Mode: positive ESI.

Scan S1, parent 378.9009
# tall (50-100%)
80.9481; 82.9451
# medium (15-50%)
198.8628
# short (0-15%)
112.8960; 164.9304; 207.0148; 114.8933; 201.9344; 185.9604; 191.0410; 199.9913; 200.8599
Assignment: Reads as inorganic or metal-containing ion. It comes off at 37 s.

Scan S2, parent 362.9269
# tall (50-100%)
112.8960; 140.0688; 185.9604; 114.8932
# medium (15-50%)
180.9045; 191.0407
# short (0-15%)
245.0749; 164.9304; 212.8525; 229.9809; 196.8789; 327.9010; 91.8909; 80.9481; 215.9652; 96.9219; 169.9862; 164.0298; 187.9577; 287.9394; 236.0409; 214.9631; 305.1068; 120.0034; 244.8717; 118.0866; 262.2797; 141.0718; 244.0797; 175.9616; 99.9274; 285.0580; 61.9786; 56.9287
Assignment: Reads as inorganic or metal-containing ion. It comes off at 38 s.

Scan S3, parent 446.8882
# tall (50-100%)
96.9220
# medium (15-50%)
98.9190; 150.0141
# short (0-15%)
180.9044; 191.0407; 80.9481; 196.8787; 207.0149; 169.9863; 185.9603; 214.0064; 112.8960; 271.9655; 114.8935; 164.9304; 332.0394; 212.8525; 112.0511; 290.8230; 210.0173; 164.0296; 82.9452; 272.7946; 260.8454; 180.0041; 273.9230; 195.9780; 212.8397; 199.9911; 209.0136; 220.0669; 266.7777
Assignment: Reads as inorganic or metal-containing ion. It comes off at 38 s.

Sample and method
Sample origin: Rattus norvegicus
MS platform: Q Exactive
Run details: sex: male
Study: Nicotine Feeding Response Metabolomics
